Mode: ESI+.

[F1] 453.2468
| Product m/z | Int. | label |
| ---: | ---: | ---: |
| 95.086 | 127 | C7H11+ |
| 97.101 | 127 | C7H13+ |
| 107.086 | 132 | C8H11+ |
| 125.096 | 215 | C8H13O+ |
| 135.117 | 150 | C10H15+ |
| 163.112 | 248 | C11H15O+ |
| 189.112 | 119 | C9H17O4+ |
| 209.116 | 163 | C10H18NaO3+ |
| 227.128 | 611 | C12H19O4+ |
| 453.246 | 999 | precursor |
Interpretation: Ion formula probably C22H38NaO8+. The call may need more than this one scan. Confidence 0.51. It comes off at 313 s.

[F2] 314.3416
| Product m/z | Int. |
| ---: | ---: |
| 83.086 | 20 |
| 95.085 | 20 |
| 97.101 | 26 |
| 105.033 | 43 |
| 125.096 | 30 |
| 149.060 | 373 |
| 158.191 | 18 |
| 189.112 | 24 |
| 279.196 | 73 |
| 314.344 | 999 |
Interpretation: By mass alone: 97.101 C7H13+, 95.085 C7H11+, 83.086 C6H11+. It comes off at 314 s.

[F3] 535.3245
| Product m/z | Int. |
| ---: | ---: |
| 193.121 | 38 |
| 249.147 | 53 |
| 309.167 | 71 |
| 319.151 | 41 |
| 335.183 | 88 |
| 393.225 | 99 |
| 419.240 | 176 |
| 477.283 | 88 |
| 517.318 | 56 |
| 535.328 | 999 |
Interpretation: Formula candidates: C28H48NaO8+ (score 0.25, explains 91%). It comes off at 314 s.

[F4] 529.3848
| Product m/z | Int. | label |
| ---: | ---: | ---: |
| 58.065 | 999 | C3H8N+ |
| 59.049 | 95 | C3H7O+ |
| 81.070 | 112 | C6H9+ |
| 83.086 | 283 | C6H11+ |
| 89.060 | 197 |  |
| 123.117 | 379 | C9H15+ |
| 133.086 | 135 |  |
| 140.143 | 863 | C9H18N+ |
| 342.264 | 342 | C19H36NO4+ (loss of C9H17NO3) |
| 482.384 | 303 |  |
Interpretation: Likely formula C28H52N2O7 ([M+H]+, ion C28H53N2O7+). Confidence 0.84. It comes off at 315 s.

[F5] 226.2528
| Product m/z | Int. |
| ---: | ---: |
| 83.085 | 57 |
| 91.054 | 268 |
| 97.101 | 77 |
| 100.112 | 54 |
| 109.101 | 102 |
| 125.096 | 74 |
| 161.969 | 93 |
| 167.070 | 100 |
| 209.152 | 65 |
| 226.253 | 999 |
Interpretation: Likely formula C15H31N ([M+H]+, ion C15H32N+). It comes off at 316 s.

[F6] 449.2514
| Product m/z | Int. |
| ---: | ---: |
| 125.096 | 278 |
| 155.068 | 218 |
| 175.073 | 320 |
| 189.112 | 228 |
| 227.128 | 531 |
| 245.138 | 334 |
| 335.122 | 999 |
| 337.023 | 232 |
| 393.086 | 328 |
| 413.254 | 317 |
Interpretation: By mass alone: 125.096 C8H13O+. It comes off at 316 s.

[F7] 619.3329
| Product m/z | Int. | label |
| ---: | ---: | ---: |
| 59.049 | 314 | C3H7O+ |
| 97.101 | 319 | C7H13+ |
| 123.080 | 331 | C8H11O+ |
| 125.096 | 553 | C8H13O+ |
| 151.075 | 353 | C9H11O2+ |
| 189.112 | 570 | C9H17O4+ |
| 227.128 | 999 | C12H19O4+ |
| 245.137 | 290 | C12H21O5+ |
| 413.217 | 300 | C21H33O8+ |
| 415.233 | 289 | C21H35O8+ |
Interpretation: Ion formula probably C30H51O13+. It comes off at 317 s.

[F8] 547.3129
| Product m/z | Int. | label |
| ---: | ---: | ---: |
| 83.086 | 692 | C6H11+ |
| 97.101 | 552 | C7H13+ |
| 111.080 | 473 | C7H11O+ |
| 125.096 | 972 | C8H13O+ |
| 175.096 | 749 | C8H15O4+ |
| 189.112 | 919 | C9H17O4+ |
| 213.112 | 753 | C11H17O4+ |
| 227.128 | 999 | C12H19O4+ |
| 245.138 | 555 | C12H21O5+ |
| 511.290 | 493 | C27H43O9+ (loss of 2 H2O) |
Interpretation: Ion formula probably C27H47O11+. It comes off at 317 s.

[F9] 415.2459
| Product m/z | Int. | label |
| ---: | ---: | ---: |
| 55.055 | 858 | C4H7+ |
| 57.070 | 812 | C4H9+ |
| 73.065 | 999 | C4H9O+ |
| 83.085 | 602 | C6H11+ |
| 101.096 | 699 | C6H13O+ |
| 125.096 | 689 | C8H13O+ |
| 189.112 | 595 | C9H17O4+ |
| 199.073 | 751 | C6H16O5P+ |
| 225.089 | 740 | C8H18O5P+ (loss of C10H22O3) |
| 415.245 | 737 | precursor |
Interpretation: Likely formula C18H39O8P ([M+H]+, ion C18H40O8P+). Confidence 0.89. It comes off at 318 s.
Structure candidates for C18H39O8P [M+H]+, most likely first: bis(2-butoxyethyl) 2-(4-hydroxybutoxy)ethyl phosphate, CCCCOCCOP(=O)(OCCOCCCC)OCCOCCCCO 10% | bis(2-butoxyethyl) 2-(3-hydroxybutoxy)ethyl phosphate, CCCCOCCOP(=O)(OCCOCCCC)OCCOCCC(C)O 8% | other 82%

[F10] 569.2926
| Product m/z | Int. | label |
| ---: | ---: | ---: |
| 97.101 | 35 | C7H13+ |
| 107.086 | 33 | C8H11+ |
| 125.096 | 72 | C8H13O+ |
| 189.112 | 43 | C9H17O4+ |
| 211.094 | 49 | C9H16NaO4+ |
| 227.127 | 67 | C12H19O4+ |
| 381.188 | 112 | C18H30NaO7+ (loss of C9H16O4) |
| 395.203 | 46 | C19H32NaO7+ (loss of C8H14O4) |
| 409.228 | 37 |  |
| 569.292 | 999 | precursor |
Interpretation: Ion formula probably C27H46NaO11+. Confidence 0.64. It comes off at 318 s.

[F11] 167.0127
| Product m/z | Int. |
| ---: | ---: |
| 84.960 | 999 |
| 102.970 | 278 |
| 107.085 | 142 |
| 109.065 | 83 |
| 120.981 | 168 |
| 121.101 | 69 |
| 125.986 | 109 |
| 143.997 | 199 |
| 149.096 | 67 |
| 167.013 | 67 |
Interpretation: Likely inorganic or metal-containing ion. Confidence 0.80. It comes off at 318 s.

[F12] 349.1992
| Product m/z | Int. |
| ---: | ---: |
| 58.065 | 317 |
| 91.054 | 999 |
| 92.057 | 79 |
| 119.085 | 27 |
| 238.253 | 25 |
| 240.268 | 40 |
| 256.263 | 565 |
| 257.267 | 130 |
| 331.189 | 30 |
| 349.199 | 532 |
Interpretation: Likely formula C18H30O5 ([M+Na]+, ion C18H30NaO5+). It comes off at 319 s.

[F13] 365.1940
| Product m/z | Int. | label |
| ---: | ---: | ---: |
| 58.065 | 125 |  |
| 81.070 | 120 | C6H9+ |
| 91.054 | 124 | C7H7+ |
| 93.070 | 107 | C7H9+ |
| 95.086 | 146 | C7H11+ |
| 107.086 | 97 | C8H11+ |
| 123.042 | 256 | C5H8NaO2+ |
| 123.080 | 124 | C8H11O+ |
| 347.184 | 168 | C18H28NaO5+ (loss of H2O) |
| 365.192 | 999 | precursor |
Interpretation: Ion formula probably C18H30NaO6+. A better scan would help confirm this. Confidence 0.79. It comes off at 319 s.

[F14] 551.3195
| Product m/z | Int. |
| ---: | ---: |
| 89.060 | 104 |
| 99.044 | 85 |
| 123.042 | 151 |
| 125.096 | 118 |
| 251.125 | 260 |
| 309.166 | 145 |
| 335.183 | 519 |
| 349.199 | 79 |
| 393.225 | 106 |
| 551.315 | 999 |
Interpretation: By mass alone: 125.096 C8H13O+, 99.044 C5H7O2+, 89.060 C4H9O2+. Often a marker: 89.060 (polyethylene glycol unit); isomers are possible. It comes off at 319 s.

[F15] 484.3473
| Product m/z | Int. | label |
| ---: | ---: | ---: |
| 59.049 | 118 | C3H7O+ |
| 89.060 | 213 | C4H9O2+ |
| 95.086 | 36 |  |
| 99.044 | 41 | C5H7O2+ |
| 101.060 | 999 | C5H9O2+ |
| 117.091 | 44 | C6H13O2+ |
| 125.096 | 32 |  |
| 133.086 | 123 | C6H13O3+ |
| 177.112 | 53 | C8H17O4+ |
| 283.175 | 167 | C12H27O7+ |
Interpretation: Likely formula C23H46O9 ([M+NH4]+, ion C23H50NO9+). Confidence 0.84. It comes off at 319 s.

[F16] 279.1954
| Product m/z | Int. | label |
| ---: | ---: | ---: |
| 67.054 | 409 | C5H7+ |
| 69.070 | 384 | C5H9+ |
| 81.070 | 847 | C6H9+ (loss of C11H18O3) |
| 95.086 | 896 | C7H11+ (loss of C10H16O3) |
| 109.101 | 564 | C8H13+ (loss of C9H14O3) |
| 121.101 | 373 | C9H13+ (loss of C8H14O3) |
| 125.060 | 376 | C7H9O2+ (loss of C10H18O) |
| 149.023 | 999 |  |
| 261.185 | 324 | C17H25O2+ (loss of H2O) |
| 279.196 | 836 | precursor |
Interpretation: Composition C17H27O3+; not identified further. Confidence 0.99. It comes off at 320 s.

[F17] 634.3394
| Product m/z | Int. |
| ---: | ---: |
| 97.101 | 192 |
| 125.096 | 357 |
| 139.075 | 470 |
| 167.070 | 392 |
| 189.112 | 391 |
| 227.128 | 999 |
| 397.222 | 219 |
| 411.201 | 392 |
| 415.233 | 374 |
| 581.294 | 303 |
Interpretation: By mass alone: 125.096 C8H13O+, 97.101 C7H13+. It comes off at 320 s.

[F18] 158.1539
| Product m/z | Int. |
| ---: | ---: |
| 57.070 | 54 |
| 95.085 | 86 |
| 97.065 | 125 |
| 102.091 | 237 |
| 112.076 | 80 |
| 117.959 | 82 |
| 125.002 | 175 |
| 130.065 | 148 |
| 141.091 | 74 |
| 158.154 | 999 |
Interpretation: Likely formula C9H19NO ([M+H]+, ion C9H20NO+). It comes off at 321 s.

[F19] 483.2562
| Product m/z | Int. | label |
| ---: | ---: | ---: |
| 59.049 | 72 | C3H7O+ |
| 89.060 | 128 | C4H9O2+ |
| 95.086 | 41 | C7H11+ |
| 99.044 | 52 | C5H7O2+ |
| 101.060 | 153 | C5H9O2+ |
| 125.096 | 44 | C8H13O+ |
| 133.086 | 75 | C6H13O3+ |
| 283.175 | 82 | C12H27O7+ |
| 437.215 | 50 | C21H34NaO8+ (loss of C2H6O) |
| 483.255 | 999 | precursor |
Interpretation: Ion formula probably C23H40NaO9+. It comes off at 321 s.

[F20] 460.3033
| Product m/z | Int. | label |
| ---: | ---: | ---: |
| 55.055 | 336 | C4H7+ |
| 57.070 | 288 | C4H9+ |
| 99.044 | 265 | C5H7O2+ |
| 101.096 | 328 | C6H13O+ |
| 125.096 | 339 | C8H13O+ |
| 143.010 | 420 | C2H8O5P+ |
| 199.073 | 524 | C6H16O5P+ |
| 243.099 | 562 | C8H20O6P+ |
| 297.146 | 393 |  |
| 415.245 | 999 | C18H40O8P+ (loss of C2H7N) |
Interpretation: Likely formula C20H43O8P ([M+NH4]+, ion C20H47NO8P+). Confidence 0.76. It comes off at 323 s.

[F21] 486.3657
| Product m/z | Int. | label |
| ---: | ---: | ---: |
| 57.070 | 384 | C4H9+ |
| 59.049 | 101 | C3H7O+ |
| 73.065 | 75 | C4H9O+ |
| 81.070 | 70 | C6H9+ |
| 89.060 | 999 | C4H9O2+ |
| 125.096 | 78 | C8H13O+ |
| 133.086 | 546 | C6H13O3+ |
| 177.112 | 213 | C8H17O4+ |
| 187.169 | 134 | C11H23O2+ |
| 469.337 | 173 | C23H49O9+ (loss of NH3) |
Interpretation: Tentatively CCCCCCCOCCOCCOCCOCCOCCOCCOCCOCCO (C23H48O9, [M+NH4]+). Confidence 0.50. It comes off at 323 s.
Structure candidates for C23H48O9 [M+NH4]+, most likely first: CCCCCCCOCCOCCOCCOCCOCCOCCOCCOCCO 50% | CCC(C)CCCOCCOCCOCCOCCOCCOCCOCCOCCO 3% | other 47%

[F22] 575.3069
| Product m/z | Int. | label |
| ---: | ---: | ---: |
| 83.086 | 374 | C6H11+ |
| 89.060 | 510 | C4H9O2+ |
| 125.096 | 455 | C8H13O+ |
| 175.097 | 498 | C8H15O4+ |
| 189.112 | 472 | C9H17O4+ |
| 213.112 | 833 | C11H17O4+ |
| 227.128 | 999 | C12H19O4+ |
| 383.206 | 317 | C20H31O7+ (loss of C8H16O5) |
| 387.201 | 354 | C19H31O8+ (loss of C9H16O4) |
| 401.217 | 401 | C20H33O8+ (loss of C8H14O4) |
Interpretation: Ion formula probably C28H47O12+. It comes off at 324 s.

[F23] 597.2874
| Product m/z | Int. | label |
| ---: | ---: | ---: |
| 125.096 | 49 | C8H13O+ |
| 189.112 | 38 | C9H17O4+ |
| 197.078 | 102 | C8H14NaO4+ |
| 211.094 | 121 | C9H16NaO4+ |
| 213.112 | 47 | C11H17O4+ |
| 227.128 | 59 | C12H19O4+ |
| 409.182 | 144 | C19H30NaO8+ (loss of C9H16O4) |
| 423.198 | 134 | C20H32NaO8+ (loss of C8H14O4) |
| 437.214 | 45 | C21H34NaO8+ (loss of C7H12O4) |
| 597.287 | 999 | precursor |
Interpretation: Ion formula probably C28H46NaO12+. It comes off at 324 s.

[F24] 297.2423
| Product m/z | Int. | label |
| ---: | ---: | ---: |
| 67.054 | 479 | C5H7+ |
| 81.070 | 808 | C6H9+ |
| 95.086 | 779 | C7H11+ |
| 109.101 | 521 | C8H13+ (loss of C10H20O3) |
| 111.080 | 500 | C7H11O+ (loss of C11H22O2) |
| 113.096 | 380 | C7H13O+ (loss of C11H20O2) |
| 135.117 | 369 | C10H15+ (loss of C8H18O3) |
| 256.263 | 999 |  |
| 279.196 | 539 |  |
| 279.232 | 955 | C18H31O2+ (loss of H2O) |
Interpretation: Composition C18H33O3+; not identified further. Confidence 1.00. It comes off at 324 s.

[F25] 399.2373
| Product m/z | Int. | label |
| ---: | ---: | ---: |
| 67.054 | 636 | C5H7+ |
| 83.085 | 282 | C6H11+ |
| 97.101 | 560 | C7H13+ |
| 107.086 | 210 | C8H11+ |
| 109.101 | 880 | C8H13+ |
| 125.096 | 766 | C8H13O+ |
| 173.118 | 272 | C9H17O3+ |
| 189.112 | 647 | C9H17O4+ |
| 227.128 | 420 | C12H19O4+ (loss of C9H16O3) |
| 399.235 | 999 | precursor |
Interpretation: Likely formula C21H34O7 ([M+H]+, ion C21H35O7+). Confidence 0.87. It comes off at 325 s.

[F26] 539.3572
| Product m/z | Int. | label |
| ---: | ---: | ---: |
| 83.085 | 438 | C6H11+ |
| 97.101 | 618 | C7H13+ |
| 107.086 | 380 | C8H11+ |
| 125.096 | 985 | C8H13O+ |
| 139.075 | 380 | C8H11O2+ |
| 153.091 | 774 | C9H13O2+ |
| 189.112 | 773 | C9H17O4+ |
| 227.128 | 999 | C12H19O4+ |
| 245.138 | 338 | C12H21O5+ |
| 277.215 | 433 | C18H29O2+ |
Interpretation: Ion formula probably C30H51O8+. A better scan would help confirm this. Confidence 0.82. It comes off at 326 s.

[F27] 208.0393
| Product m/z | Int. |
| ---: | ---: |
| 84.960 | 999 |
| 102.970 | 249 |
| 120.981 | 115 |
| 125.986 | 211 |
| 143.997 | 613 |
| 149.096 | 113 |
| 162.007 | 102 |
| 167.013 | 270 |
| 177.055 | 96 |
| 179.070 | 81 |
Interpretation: Likely calcium adduct ion: CaC7H10N3O2+. Confidence 0.63. It comes off at 326 s.

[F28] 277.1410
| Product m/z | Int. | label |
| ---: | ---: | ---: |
| 57.070 | 57 | C4H9+ |
| 81.070 | 34 | C6H9+ (loss of C8H13NaO4) |
| 93.070 | 31 | C7H9+ (loss of C7H13NaO4) |
| 95.085 | 38 | C7H11+ (loss of C7H11NaO4) |
| 107.086 | 38 | C8H11+ (loss of C6H11NaO4) |
| 121.101 | 37 | C9H13+ (loss of C5H9NaO4) |
| 135.117 | 26 | C10H15+ (loss of C4H7NaO4) |
| 171.138 | 210 | C10H19O2+ (loss of C4H3NaO2) |
| 179.106 | 26 | C11H15O2+ (loss of C3H7NaO2) |
| 277.141 | 999 | precursor |
Interpretation: Ion formula probably C14H22NaO4+. Confidence 0.81. It comes off at 327 s.

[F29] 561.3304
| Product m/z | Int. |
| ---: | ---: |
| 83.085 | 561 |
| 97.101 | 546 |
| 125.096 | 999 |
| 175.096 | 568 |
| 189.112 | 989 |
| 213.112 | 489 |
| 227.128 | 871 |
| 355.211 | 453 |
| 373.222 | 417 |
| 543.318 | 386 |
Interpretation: By mass alone: 125.096 C8H13O+, 97.101 C7H13+, 83.085 C6H11+. Formula candidates: C27H50N2O8P+ (score 0.10, explains 96%). It comes off at 328 s.

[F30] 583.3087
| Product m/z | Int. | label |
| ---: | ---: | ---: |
| 123.042 | 62 | C5H8NaO2+ |
| 125.096 | 53 | C8H13O+ |
| 189.112 | 34 | C9H17O4+ |
| 197.079 | 37 | C8H14NaO4+ |
| 211.094 | 72 | C9H16NaO4+ |
| 227.128 | 54 | C12H19O4+ |
| 395.204 | 123 | C19H32NaO7+ (loss of C9H16O4) |
| 409.219 | 72 | C20H34NaO7+ (loss of C8H14O4) |
| 423.198 | 56 | C20H32NaO8+ (loss of C8H16O3) |
| 583.308 | 999 | precursor |
Interpretation: Ion formula probably C28H48NaO11+. Confidence 0.57. It comes off at 328 s.

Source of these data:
Source given for the study: built environment
Instrument: Q Exactive
This injection: material: linoleum surface swab; surface location: floor_lab; method: C18 positive ESI Q Exactive Plus; extract: 50% ethanol; setting: research building
Study: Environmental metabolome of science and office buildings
Tags: built environment
